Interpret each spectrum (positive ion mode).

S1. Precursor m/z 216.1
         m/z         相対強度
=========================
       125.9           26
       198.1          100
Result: Tentative composition C10H18NO4+. This spectrum alone may not be enough to confirm it. RT 18.8 min. Collision energy 35.

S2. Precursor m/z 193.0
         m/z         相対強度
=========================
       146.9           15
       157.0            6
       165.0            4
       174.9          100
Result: Tentative composition C6H9O7+. This spectrum alone may not be enough to confirm it. RT 18.8 min. Collision energy 35.

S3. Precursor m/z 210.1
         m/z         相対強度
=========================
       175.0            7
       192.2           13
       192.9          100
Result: Tentative composition C6H12NO7+. This spectrum alone may not be enough to confirm it. RT 18.9 min. Collision energy 35.

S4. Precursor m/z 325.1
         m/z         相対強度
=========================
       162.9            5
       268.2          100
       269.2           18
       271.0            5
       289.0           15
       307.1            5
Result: Tentative composition C12H21O10+. This spectrum alone may not be enough to confirm it. RT 19.0 min. Collision energy 35.

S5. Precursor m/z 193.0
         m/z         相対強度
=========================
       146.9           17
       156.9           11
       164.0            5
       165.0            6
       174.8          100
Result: Tentative composition C6H9O7+. This spectrum alone may not be enough to confirm it. RT 19.0 min. Collision energy 35.

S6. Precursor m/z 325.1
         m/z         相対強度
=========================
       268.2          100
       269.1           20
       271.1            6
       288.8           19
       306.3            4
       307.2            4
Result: Tentative composition C12H21O10+. This spectrum alone may not be enough to confirm it. RT 19.1 min. Collision energy 35.

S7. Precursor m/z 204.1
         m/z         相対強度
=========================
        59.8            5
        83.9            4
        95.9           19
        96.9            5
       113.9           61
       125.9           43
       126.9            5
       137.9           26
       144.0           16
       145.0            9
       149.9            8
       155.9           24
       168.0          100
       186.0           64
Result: Tentative composition C8H14NO5+. This spectrum alone may not be enough to confirm it. RT 19.1 min. Collision energy 35.

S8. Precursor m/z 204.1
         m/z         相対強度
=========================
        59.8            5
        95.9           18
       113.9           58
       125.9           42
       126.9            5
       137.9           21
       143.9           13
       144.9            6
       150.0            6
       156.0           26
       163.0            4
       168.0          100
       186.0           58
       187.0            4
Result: Tentative composition C8H14NO5+. This spectrum alone may not be enough to confirm it. RT 19.2 min. Collision energy 35.

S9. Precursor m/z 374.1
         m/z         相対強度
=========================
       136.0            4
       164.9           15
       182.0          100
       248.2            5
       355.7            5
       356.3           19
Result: Tentative composition C15H20NO10+. This spectrum alone may not be enough to confirm it. RT 19.4 min. Collision energy 35.

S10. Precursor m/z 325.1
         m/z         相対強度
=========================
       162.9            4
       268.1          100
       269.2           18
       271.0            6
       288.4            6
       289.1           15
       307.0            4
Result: Tentative composition C12H21O10+. This spectrum alone may not be enough to confirm it. RT 19.5 min. Collision energy 35.

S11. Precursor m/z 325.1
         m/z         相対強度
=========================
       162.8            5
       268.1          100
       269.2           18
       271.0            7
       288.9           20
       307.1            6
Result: Tentative composition C12H21O10+. This spectrum alone may not be enough to confirm it. RT 19.6 min. Collision energy 35.

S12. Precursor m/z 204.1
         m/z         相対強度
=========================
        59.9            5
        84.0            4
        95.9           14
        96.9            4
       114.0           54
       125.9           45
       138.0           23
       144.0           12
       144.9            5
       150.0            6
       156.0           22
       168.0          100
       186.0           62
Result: Tentative composition C8H14NO5+. This spectrum alone may not be enough to confirm it. RT 19.6 min. Collision energy 35.

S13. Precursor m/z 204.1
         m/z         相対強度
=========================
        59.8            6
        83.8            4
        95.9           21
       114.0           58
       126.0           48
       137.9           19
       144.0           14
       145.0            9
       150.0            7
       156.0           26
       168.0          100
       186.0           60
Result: Tentative composition C8H14NO5+. This spectrum alone may not be enough to confirm it. RT 19.7 min. Collision energy 35.

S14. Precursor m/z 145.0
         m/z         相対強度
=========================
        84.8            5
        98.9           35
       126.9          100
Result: Tentative composition C6H9O4+. This spectrum alone may not be enough to confirm it. RT 20.0 min. Collision energy 35.

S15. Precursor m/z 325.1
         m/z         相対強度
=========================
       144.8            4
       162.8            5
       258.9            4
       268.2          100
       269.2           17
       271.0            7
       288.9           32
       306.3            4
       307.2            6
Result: Tentative composition C12H21O10+. This spectrum alone may not be enough to confirm it. RT 20.1 min. Collision energy 35.

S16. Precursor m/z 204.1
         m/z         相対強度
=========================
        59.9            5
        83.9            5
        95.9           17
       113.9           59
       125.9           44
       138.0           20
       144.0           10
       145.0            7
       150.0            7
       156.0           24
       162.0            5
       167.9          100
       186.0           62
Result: Tentative composition C8H14NO5+. This spectrum alone may not be enough to confirm it. RT 20.1 min. Collision energy 35.

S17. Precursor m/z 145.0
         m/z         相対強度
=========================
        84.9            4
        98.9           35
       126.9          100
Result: Tentative composition C6H9O4+. This spectrum alone may not be enough to confirm it. RT 20.1 min. Collision energy 35.

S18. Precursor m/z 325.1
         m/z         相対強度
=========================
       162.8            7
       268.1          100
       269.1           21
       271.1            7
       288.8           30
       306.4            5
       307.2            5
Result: Tentative composition C12H21O10+. This spectrum alone may not be enough to confirm it. RT 20.2 min. Collision energy 35.

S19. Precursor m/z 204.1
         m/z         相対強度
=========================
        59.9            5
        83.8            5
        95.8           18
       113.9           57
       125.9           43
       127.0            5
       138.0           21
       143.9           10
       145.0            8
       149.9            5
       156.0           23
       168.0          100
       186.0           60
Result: Tentative composition C8H14NO5+. This spectrum alone may not be enough to confirm it. RT 20.2 min. Collision energy 35.

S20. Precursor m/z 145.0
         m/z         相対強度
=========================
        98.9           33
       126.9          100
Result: Tentative composition C6H9O4+. This spectrum alone may not be enough to confirm it. RT 20.2 min. Collision energy 35.

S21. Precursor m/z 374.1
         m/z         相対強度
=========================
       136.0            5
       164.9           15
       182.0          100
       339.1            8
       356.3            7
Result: Tentative composition C15H20NO10+. This spectrum alone may not be enough to confirm it. RT 20.6 min. Collision energy 35.

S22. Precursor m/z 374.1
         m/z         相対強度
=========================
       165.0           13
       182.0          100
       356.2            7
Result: Tentative composition C15H20NO10+. This spectrum alone may not be enough to confirm it. RT 21.2 min. Collision energy 35.

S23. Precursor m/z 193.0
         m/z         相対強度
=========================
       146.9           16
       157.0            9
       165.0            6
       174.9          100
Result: Tentative composition C6H9O7+. This spectrum alone may not be enough to confirm it. RT 21.2 min. Collision energy 35.

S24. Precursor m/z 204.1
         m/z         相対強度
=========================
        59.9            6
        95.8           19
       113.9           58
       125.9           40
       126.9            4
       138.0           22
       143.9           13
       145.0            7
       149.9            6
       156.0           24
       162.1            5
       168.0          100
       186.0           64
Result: Tentative composition C8H14NO5+. This spectrum alone may not be enough to confirm it. RT 21.4 min. Collision energy 35.

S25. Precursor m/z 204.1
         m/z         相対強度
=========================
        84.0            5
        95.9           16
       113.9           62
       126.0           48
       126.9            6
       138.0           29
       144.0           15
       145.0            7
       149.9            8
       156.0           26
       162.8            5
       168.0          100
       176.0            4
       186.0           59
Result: Tentative composition C8H14NO5+. This spectrum alone may not be enough to confirm it. RT 21.5 min. Collision energy 35.

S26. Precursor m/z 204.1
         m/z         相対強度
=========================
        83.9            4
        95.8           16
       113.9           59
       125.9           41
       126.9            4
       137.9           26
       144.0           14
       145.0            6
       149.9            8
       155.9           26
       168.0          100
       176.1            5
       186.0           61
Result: Tentative composition C8H14NO5+. This spectrum alone may not be enough to confirm it. RT 21.8 min. Collision energy 35.

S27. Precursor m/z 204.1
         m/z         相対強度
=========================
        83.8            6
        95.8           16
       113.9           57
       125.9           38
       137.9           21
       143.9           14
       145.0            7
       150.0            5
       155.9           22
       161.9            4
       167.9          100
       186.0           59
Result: Tentative composition C8H14NO5+. This spectrum alone may not be enough to confirm it. RT 22.0 min. Collision energy 35.

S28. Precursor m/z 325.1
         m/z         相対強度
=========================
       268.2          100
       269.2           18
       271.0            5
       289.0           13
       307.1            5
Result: Tentative composition C12H21O10+. This spectrum alone may not be enough to confirm it. RT 22.3 min. Collision energy 35.

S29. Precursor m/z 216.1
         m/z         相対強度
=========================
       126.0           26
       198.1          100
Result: Tentative composition C10H18NO4+. This spectrum alone may not be enough to confirm it. RT 22.4 min. Collision energy 35.

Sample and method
The study covers: Daucus carota, Capsicum annuum, Malus pumila, Brassica oleracea var. italica
Instrument: LTQ-FT (Thermo Fisher Scientific)
Sample: organism: Citrus unshiu; tissue: peeled fruit; isolate: KDRI2022_SE62_KP010
Data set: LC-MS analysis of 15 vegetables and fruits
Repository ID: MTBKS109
